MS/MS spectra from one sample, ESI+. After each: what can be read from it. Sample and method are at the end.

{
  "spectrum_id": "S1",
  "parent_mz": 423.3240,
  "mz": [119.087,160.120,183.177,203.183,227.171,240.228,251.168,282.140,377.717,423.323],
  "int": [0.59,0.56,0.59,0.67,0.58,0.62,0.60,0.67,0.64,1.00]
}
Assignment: Tentative composition C27H44NaO2+. This ion alone may not settle the call. Much of the strong signal is not assigned to this ion. RT = 531 s

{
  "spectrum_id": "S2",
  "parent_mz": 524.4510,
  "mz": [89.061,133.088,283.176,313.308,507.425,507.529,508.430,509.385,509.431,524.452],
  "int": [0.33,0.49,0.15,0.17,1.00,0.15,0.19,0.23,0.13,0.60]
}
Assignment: Losses from the precursor: NH3 to 507.425. Tentative composition C28H62NO7+. RT = 496 s

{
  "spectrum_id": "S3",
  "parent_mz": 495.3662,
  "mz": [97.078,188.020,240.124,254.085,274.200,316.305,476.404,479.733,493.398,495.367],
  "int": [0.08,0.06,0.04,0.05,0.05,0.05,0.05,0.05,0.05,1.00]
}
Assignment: Ion formula C27H52NaO6+; adduct and structure open. This ion alone may not settle the call. RT = 488 s

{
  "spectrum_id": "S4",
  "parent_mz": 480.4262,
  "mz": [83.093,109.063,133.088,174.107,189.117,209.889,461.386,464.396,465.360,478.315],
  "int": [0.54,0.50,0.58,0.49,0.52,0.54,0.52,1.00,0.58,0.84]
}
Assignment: Ion formula C26H58NO6+; adduct and structure open. This scan alone may not settle the call. Much of the strong signal is not assigned to this ion. RT = 499 s

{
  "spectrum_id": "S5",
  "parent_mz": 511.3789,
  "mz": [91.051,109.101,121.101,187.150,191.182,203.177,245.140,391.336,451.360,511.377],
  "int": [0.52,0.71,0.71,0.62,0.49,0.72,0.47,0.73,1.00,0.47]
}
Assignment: Losses from the precursor: C2H4O2 to 451.360. Ion formula C33H51O4+; adduct and structure open. This scan alone may not settle the call. Much of the strong signal is not assigned to this ion. RT = 499 s

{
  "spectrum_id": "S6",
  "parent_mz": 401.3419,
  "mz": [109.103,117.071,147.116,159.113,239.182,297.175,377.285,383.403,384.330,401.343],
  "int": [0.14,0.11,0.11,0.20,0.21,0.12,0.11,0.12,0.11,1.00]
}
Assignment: Tentative composition C27H45O2+. RT = 507 s

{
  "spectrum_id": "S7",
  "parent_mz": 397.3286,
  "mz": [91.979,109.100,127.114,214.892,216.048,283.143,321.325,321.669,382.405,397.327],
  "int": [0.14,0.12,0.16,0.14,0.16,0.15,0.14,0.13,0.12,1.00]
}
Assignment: Tentative composition C22H46NaO4+. This ion alone may not settle the call. Much of the strong signal is not assigned to this ion. RT = 501 s

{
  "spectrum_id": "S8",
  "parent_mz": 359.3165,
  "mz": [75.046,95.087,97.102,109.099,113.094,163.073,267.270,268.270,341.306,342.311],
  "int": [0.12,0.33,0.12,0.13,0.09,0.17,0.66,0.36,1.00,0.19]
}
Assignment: Losses from the precursor: H2O to 341.306. Ion formula C21H43O4+; adduct and structure open. This scan alone may not settle the call. RT = 487 s

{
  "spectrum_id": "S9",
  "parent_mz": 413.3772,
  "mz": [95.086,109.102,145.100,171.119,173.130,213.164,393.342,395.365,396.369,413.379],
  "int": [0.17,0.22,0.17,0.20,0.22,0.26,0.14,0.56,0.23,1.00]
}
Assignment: Losses from the precursor: H2O to 395.365. Fragments: 395.365 C29H47+, 213.164 C16H21+. Ion formula C29H49O+; adduct and structure open. RT = 492 s

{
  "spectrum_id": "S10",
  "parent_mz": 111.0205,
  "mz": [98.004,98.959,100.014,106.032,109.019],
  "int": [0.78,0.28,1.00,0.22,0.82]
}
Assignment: Tentative composition C2H8O3P+. This scan alone may not settle the call. Much of the strong signal is not assigned to this ion. RT = 526 s

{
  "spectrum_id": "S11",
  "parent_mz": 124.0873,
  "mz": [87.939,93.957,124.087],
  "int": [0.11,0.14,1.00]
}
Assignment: Tentative composition C6H10N3+. This scan alone may not settle the call. RT = 528 s

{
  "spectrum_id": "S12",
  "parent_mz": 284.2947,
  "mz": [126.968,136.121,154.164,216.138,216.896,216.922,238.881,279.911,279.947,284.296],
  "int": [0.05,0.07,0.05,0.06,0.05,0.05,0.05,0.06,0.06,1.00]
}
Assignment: Tentative composition C18H38NO+. RT = 527 s

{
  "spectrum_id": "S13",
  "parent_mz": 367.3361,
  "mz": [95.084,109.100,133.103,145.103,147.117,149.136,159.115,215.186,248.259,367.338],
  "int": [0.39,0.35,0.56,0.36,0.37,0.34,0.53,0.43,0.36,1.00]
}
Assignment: Tentative composition C27H43+. This scan alone may not settle the call. Much of the strong signal is not assigned to this ion. RT = 495 s

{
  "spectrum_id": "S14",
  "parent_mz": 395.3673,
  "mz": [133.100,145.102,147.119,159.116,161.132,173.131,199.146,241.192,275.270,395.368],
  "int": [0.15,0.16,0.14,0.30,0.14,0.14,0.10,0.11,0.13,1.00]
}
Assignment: Ion formula C29H47+; adduct and structure open. RT = 525 s

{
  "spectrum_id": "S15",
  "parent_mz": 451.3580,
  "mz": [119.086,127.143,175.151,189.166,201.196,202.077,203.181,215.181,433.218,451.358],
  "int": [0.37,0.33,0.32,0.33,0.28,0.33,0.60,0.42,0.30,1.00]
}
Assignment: Tentative composition C31H47O2+. Much of the strong signal is not assigned to this ion. RT = 499 s

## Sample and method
Organism listed for the study: Homo sapiens
Mass spectrometer: maXis
Preparation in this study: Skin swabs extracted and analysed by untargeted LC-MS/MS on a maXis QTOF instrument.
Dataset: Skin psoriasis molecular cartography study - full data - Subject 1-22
